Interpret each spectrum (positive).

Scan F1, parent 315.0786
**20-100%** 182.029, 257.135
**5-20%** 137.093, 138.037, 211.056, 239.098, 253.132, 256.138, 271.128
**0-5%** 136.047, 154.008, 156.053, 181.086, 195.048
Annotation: Ion formula probably C10H16N2NaO8+. This scan alone may not settle the call. Some main peaks are unassigned, so the spectrum may be mixed. Retention 2.4 min.

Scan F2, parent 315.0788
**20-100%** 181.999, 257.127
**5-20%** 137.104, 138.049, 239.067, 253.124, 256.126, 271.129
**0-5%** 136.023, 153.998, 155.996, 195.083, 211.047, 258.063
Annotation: Ion formula probably C10H16N2NaO8+. This scan alone may not settle the call. Some main peaks are unassigned, so the spectrum may be mixed. Retention 2.1 min.

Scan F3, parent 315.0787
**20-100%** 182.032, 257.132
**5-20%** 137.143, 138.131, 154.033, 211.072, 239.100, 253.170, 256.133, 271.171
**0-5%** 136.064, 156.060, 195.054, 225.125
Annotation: Ion formula C10H16N2NaO8+; adduct and structure open. This scan alone may not settle the call. Some main peaks are unassigned, so the spectrum may be mixed. Retention 2.3 min.

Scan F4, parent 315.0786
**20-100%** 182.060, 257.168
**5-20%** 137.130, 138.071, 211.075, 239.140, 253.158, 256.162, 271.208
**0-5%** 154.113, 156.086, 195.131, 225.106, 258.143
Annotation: Ion formula probably C10H16N2NaO8+. This scan alone may not settle the call. Some main peaks are unassigned, so the spectrum may be mixed. Retention 2.2 min.

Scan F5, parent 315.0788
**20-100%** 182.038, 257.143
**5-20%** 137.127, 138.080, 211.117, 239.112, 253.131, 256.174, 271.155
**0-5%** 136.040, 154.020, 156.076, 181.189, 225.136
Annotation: Ion formula probably C10H16N2NaO8+. This scan alone may not settle the call. Some main peaks are unassigned, so the spectrum may be mixed. Retention 2.3 min.

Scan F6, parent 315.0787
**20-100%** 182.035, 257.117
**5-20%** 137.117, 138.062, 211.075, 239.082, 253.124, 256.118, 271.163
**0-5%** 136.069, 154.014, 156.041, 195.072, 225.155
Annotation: Ion formula probably C10H16N2NaO8+. This scan alone may not settle the call. Some main peaks are unassigned, so the spectrum may be mixed. Retention 2.4 min.

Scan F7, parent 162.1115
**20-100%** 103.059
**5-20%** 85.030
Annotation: Ion formula probably C7H16NO3+. Some main peaks are unassigned, so the spectrum may be mixed. Retention 2.1 min.

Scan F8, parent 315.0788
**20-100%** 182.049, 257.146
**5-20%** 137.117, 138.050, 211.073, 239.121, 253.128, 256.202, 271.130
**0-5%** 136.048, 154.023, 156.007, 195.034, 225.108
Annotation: Ion formula probably C10H16N2NaO8+. This scan alone may not settle the call. Some main peaks are unassigned, so the spectrum may be mixed. Retention 2.3 min.

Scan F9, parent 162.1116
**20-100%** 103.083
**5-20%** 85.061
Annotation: Ion formula probably C7H16NO3+. This scan alone may not settle the call. Some main peaks are unassigned, so the spectrum may be mixed. Retention 2.2 min.

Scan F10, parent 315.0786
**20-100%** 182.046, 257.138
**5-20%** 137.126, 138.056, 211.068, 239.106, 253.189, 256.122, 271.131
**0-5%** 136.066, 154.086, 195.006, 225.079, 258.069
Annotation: Ion formula probably C10H16N2NaO8+. This scan alone may not settle the call. Some main peaks are unassigned, so the spectrum may be mixed. Retention 2.2 min.

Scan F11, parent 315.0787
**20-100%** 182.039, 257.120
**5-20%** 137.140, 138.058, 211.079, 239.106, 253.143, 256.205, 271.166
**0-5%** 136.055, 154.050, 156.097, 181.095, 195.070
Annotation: Ion formula probably C10H16N2NaO8+. This scan alone may not settle the call. Some main peaks are unassigned, so the spectrum may be mixed. Retention 2.2 min.

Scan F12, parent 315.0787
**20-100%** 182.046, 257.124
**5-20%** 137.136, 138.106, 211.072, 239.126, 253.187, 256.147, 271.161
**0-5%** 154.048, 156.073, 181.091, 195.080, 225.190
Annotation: Ion formula probably C10H16N2NaO8+. This scan alone may not settle the call. Some main peaks are unassigned, so the spectrum may be mixed. Retention 2.4 min.

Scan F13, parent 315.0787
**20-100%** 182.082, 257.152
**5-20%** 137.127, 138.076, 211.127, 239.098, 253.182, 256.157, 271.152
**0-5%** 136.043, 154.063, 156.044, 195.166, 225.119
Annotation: Ion formula probably C10H16N2NaO8+. This scan alone may not settle the call. Some main peaks are unassigned, so the spectrum may be mixed. Retention 2.2 min.

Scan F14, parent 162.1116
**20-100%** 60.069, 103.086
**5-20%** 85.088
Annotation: Ion formula C7H16NO3+; adduct and structure open. This scan alone may not settle the call. Some main peaks are unassigned, so the spectrum may be mixed. Retention 2.1 min.

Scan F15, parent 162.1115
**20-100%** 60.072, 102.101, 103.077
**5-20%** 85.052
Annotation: Ion formula C7H16NO3+; adduct and structure open. This scan alone may not settle the call. Some main peaks are unassigned, so the spectrum may be mixed. Retention 2.1 min.

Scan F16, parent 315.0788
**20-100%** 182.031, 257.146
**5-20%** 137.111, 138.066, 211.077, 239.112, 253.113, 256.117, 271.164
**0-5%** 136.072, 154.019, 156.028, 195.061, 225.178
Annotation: Ion formula C10H16N2NaO8+; adduct and structure open. This scan alone may not settle the call. Some main peaks are unassigned, so the spectrum may be mixed. Retention 2.3 min.

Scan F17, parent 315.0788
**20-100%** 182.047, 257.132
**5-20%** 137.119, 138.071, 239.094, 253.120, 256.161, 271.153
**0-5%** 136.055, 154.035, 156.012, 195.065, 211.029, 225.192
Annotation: Ion formula probably C10H16N2NaO8+. Some main peaks are unassigned, so the spectrum may be mixed. Retention 2.2 min.

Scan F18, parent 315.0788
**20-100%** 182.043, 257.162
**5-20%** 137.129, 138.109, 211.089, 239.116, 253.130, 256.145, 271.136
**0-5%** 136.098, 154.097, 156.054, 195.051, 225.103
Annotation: Ion formula probably C10H16N2NaO8+. This scan alone may not settle the call. Some main peaks are unassigned, so the spectrum may be mixed. Retention 2.4 min.

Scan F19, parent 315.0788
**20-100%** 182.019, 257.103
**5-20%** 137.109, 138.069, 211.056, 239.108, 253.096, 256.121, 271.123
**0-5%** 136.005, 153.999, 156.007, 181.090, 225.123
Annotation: Ion formula probably C10H16N2NaO8+. This scan alone may not settle the call. Some main peaks are unassigned, so the spectrum may be mixed. Retention 2.3 min.

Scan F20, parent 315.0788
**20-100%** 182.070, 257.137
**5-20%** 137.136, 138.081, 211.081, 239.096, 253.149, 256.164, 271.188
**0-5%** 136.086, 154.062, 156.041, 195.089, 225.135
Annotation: Ion formula probably C10H16N2NaO8+. This scan alone may not settle the call. Some main peaks are unassigned, so the spectrum may be mixed. Retention 2.3 min.

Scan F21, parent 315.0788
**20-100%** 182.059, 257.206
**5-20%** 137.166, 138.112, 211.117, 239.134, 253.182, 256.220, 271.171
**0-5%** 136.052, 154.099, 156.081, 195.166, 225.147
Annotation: Ion formula probably C10H16N2NaO8+. This scan alone may not settle the call. Some main peaks are unassigned, so the spectrum may be mixed. Retention 2.4 min.

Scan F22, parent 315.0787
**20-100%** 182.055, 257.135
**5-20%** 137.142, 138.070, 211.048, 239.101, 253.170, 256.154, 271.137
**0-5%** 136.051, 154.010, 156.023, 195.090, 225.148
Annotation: Ion formula probably C10H16N2NaO8+. This scan alone may not settle the call. Some main peaks are unassigned, so the spectrum may be mixed. Retention 2.4 min.

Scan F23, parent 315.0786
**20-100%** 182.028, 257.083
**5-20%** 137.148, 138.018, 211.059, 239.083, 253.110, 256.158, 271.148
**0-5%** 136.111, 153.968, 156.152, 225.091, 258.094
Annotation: Ion formula probably C10H16N2NaO8+. This scan alone may not settle the call. Some main peaks are unassigned, so the spectrum may be mixed. Retention 2.1 min.

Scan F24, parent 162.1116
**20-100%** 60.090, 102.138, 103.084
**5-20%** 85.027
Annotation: Ion formula C7H16NO3+; adduct and structure open. This scan alone may not settle the call. Some main peaks are unassigned, so the spectrum may be mixed. Retention 2.2 min.

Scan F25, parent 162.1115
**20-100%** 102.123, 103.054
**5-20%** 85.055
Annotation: Ion formula probably C7H16NO3+. This scan alone may not settle the call. Some main peaks are unassigned, so the spectrum may be mixed. Retention 2.2 min.

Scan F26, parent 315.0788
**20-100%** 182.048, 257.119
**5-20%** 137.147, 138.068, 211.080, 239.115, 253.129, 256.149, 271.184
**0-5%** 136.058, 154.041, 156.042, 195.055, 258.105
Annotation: Ion formula probably C10H16N2NaO8+. This scan alone may not settle the call. Some main peaks are unassigned, so the spectrum may be mixed. Retention 2.3 min.

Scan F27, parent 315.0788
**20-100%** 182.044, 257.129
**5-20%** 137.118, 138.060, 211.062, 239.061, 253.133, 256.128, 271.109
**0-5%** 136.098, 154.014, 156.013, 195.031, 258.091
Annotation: Ion formula probably C10H16N2NaO8+. This scan alone may not settle the call. Some main peaks are unassigned, so the spectrum may be mixed. Retention 2.2 min.

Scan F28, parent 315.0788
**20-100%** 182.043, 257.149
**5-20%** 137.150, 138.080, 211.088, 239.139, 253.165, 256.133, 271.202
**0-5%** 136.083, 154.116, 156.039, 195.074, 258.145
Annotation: Ion formula probably C10H16N2NaO8+. This scan alone may not settle the call. Some main peaks are unassigned, so the spectrum may be mixed. Retention 2.1 min.

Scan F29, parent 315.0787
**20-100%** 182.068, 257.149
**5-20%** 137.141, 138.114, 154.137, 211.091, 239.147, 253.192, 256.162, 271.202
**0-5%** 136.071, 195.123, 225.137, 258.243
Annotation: Ion formula probably C10H16N2NaO8+. This scan alone may not settle the call. Some main peaks are unassigned, so the spectrum may be mixed. Retention 2.2 min.

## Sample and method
Source: Homo sapiens
Acquired on: LTQ Orbitrap Velos (Thermo Scientific)
Preparation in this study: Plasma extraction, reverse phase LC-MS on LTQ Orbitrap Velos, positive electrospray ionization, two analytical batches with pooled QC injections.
Material: maternal plasma
Title: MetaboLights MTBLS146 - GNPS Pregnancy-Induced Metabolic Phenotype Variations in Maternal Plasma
